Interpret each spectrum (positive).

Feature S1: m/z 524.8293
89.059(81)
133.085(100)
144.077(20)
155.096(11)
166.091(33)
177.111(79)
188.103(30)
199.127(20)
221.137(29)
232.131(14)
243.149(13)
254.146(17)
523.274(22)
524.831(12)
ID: Low-mass fragments fit 89.059 C4H9O2+. Often a marker: 89.059 (polyethylene glycol unit); isomers are possible. Retention 220 s.

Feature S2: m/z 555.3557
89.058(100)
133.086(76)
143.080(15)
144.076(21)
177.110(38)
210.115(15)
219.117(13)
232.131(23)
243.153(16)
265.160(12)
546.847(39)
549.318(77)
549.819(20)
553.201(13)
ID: Tentative composition C30H51O9+. This scan alone may not settle the call. Much of the strong signal is not assigned to this ion. Retention 222 s.

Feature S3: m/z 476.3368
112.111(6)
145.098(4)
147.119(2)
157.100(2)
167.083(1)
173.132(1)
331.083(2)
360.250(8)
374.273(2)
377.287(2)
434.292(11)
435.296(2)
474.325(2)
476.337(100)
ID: Low-mass fragments fit 173.132 C13H17+, 157.100 C12H13+, 112.111 C7H14N+. Retention 228 s.

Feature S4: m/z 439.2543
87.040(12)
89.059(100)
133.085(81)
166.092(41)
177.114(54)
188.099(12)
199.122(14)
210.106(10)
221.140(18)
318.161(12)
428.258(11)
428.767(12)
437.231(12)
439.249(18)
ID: Tentative composition C20H39O10+. This scan alone may not settle the call. Retention 211 s.

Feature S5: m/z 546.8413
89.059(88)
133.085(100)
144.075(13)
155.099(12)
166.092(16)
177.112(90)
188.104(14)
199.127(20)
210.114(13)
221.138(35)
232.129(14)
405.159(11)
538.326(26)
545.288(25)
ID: Low-mass fragments fit 89.059 C4H9O2+. Often a marker: 89.059 (polyethylene glycol unit); isomers are possible. Retention 222 s.

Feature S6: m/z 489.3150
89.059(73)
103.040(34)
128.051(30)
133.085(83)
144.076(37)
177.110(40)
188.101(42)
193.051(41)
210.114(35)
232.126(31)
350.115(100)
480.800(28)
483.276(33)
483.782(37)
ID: Low-mass fragments fit 144.076 C5H10N3O2+, 89.059 C4H9O2+. Often a marker: 89.059 (polyethylene glycol unit); isomers are possible. Retention 216 s.

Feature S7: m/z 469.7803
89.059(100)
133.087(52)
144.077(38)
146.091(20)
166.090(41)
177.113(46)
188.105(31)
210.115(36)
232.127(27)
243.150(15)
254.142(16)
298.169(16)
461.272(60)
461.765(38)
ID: Low-mass fragments fit 146.091 C5H12N3O2+, 133.087 C6H13O3+, 89.059 C4H9O2+. Often a marker: 133.087 (polyethylene glycol unit), 89.059 (polyethylene glycol unit); isomers are possible. Retention 213 s.

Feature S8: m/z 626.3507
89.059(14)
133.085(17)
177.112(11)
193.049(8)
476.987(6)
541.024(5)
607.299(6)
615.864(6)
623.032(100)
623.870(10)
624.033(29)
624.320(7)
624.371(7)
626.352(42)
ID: Tentative composition C30H53NNaO11+. This ion alone may not settle the call. Much of the strong signal is not assigned to this ion. Retention 228 s.

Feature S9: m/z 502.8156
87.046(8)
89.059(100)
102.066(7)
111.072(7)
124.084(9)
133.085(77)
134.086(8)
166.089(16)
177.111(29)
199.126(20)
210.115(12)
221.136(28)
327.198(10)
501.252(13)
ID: Low-mass fragments fit 89.059 C4H9O2+. Often a marker: 89.059 (polyethylene glycol unit); isomers are possible. Retention 218 s.

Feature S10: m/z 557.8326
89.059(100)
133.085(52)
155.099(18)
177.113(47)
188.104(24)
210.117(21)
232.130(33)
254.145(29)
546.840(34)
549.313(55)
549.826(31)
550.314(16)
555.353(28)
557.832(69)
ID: Low-mass fragments fit 89.059 C4H9O2+. Often a marker: 89.059 (polyethylene glycol unit); isomers are possible. Retention 223 s.

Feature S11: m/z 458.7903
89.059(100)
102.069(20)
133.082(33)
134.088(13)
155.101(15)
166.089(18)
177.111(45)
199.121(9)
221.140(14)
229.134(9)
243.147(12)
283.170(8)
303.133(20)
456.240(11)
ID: Low-mass fragments fit 89.059 C4H9O2+. Often a marker: 89.059 (polyethylene glycol unit); isomers are possible. Retention 214 s.

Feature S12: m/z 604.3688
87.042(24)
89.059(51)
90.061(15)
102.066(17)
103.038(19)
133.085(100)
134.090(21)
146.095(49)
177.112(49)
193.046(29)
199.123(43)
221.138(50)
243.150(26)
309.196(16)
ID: Tentative composition C30H54NO11+. This scan alone may not settle the call. Retention 228 s.

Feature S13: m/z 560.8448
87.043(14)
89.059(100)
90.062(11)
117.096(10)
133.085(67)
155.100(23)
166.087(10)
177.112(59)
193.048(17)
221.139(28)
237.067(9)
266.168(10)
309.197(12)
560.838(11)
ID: Low-mass fragments fit 89.059 C4H9O2+, 87.043 C4H7O2+. Often a marker: 89.059 (polyethylene glycol unit); isomers are possible. Retention 225 s.

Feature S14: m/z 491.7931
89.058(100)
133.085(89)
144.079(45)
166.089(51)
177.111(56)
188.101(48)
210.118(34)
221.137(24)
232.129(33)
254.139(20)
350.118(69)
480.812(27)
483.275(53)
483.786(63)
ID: Low-mass fragments fit 89.058 C4H9O2+. Often a marker: 89.058 (polyethylene glycol unit); isomers are possible. Retention 215 s.

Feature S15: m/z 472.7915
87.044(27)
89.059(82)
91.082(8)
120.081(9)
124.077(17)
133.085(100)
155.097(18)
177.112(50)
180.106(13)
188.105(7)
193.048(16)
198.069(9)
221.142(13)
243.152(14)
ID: Low-mass fragments fit 120.081 C8H10N+, 89.059 C4H9O2+, 87.044 C4H7O2+. Often a marker: 89.059 (polyethylene glycol unit); isomers are possible. Retention 216 s.

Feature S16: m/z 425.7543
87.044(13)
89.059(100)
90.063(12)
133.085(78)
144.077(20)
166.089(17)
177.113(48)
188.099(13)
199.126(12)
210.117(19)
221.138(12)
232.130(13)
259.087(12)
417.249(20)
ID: Low-mass fragments fit 89.059 C4H9O2+, 87.044 C4H7O2+. Often a marker: 89.059 (polyethylene glycol unit); isomers are possible. Retention 209 s.

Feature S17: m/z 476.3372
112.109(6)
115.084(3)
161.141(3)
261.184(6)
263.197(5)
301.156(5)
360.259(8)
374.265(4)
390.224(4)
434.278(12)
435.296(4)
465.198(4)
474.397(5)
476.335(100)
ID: Unassigned. Retention 226 s.

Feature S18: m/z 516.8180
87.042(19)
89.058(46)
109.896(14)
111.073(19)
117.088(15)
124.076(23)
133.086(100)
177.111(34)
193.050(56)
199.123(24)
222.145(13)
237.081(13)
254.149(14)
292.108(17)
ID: Low-mass fragments fit 124.076 C7H10NO+. Retention 221 s.

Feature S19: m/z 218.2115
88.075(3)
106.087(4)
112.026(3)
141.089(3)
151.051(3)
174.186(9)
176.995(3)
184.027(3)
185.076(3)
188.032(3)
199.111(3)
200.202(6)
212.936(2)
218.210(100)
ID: The ion is C12H28NO2+. This scan alone may not settle the call. Retention 212 s.

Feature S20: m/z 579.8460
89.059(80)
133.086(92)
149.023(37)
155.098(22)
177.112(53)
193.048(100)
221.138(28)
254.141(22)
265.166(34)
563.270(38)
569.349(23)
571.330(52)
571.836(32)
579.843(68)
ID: Low-mass fragments fit 89.059 C4H9O2+. Often a marker: 89.059 (polyethylene glycol unit); isomers are possible. Retention 225 s.

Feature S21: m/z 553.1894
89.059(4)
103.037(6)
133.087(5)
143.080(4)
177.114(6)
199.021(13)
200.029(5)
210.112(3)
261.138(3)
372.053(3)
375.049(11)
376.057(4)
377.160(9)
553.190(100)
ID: Tentative composition C24H34NaO13+. This scan alone may not settle the call. Retention 224 s.

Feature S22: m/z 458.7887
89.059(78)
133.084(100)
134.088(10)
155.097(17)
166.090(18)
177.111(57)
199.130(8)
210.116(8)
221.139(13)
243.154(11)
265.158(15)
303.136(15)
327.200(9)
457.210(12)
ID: Low-mass fragments fit 89.059 C4H9O2+. Often a marker: 89.059 (polyethylene glycol unit); isomers are possible. Retention 213 s.

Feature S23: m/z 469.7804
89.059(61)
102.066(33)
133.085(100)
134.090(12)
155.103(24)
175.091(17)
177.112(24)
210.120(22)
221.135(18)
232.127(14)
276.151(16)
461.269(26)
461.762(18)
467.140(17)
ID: Low-mass fragments fit 89.059 C4H9O2+. Often a marker: 89.059 (polyethylene glycol unit); isomers are possible. Retention 214 s.

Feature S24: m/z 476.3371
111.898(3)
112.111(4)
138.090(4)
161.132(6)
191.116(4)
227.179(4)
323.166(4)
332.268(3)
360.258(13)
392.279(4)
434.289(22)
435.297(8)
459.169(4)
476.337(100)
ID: Losses from the precursor: C3H6 to 434.289. Low-mass fragments fit 161.132 C12H17+, 112.111 C7H14N+. Retention 225 s.

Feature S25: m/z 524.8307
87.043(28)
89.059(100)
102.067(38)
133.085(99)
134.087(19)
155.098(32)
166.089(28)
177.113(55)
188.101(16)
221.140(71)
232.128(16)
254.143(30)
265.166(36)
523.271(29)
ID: Low-mass fragments fit 89.059 C4H9O2+. Often a marker: 89.059 (polyethylene glycol unit); isomers are possible. Retention 221 s.

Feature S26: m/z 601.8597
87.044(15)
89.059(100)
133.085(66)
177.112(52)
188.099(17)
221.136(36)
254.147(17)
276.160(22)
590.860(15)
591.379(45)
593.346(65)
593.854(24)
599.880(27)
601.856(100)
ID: Low-mass fragments fit 89.059 C4H9O2+, 87.044 C4H7O2+. Often a marker: 89.059 (polyethylene glycol unit); isomers are possible. Retention 226 s.

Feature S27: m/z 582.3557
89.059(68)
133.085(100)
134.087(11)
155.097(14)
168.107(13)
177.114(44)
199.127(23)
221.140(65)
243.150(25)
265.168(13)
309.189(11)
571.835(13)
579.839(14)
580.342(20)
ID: Low-mass fragments fit 89.059 C4H9O2+. Often a marker: 89.059 (polyethylene glycol unit); isomers are possible. Retention 226 s.

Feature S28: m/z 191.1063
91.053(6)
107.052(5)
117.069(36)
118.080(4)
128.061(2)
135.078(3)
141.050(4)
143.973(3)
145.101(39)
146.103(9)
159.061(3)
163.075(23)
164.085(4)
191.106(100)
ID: The ion is C12H15O2+. This scan alone may not settle the call. Estimated probability 0.95. Retention 229 s.
Peaks: 91.053 = C7H7+; 117.069 = C9H9+ (C3H6O2 lost); 145.101 = C11H13+ (CH2O2 lost); 163.075 = C10H11O2+ (C2H4 lost); 191.106 = C12H15O2+ (precursor)

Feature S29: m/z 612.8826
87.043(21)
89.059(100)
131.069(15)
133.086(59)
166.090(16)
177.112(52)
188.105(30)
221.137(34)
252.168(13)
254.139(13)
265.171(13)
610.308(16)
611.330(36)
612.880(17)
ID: Low-mass fragments fit 133.086 C6H13O3+, 89.059 C4H9O2+, 87.043 C4H7O2+. Often a marker: 133.086 (polyethylene glycol unit), 89.059 (polyethylene glycol unit); isomers are possible. Retention 228 s.

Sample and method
Species: Homo sapiens
Mass spectrometer: maXis
Preparation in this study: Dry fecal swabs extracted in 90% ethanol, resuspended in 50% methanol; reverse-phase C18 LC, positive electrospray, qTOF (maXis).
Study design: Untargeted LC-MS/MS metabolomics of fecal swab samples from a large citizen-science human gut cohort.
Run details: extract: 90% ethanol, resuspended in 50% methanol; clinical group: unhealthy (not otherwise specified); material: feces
Title: AmericanGut3K dataset
Keywords: Fecal
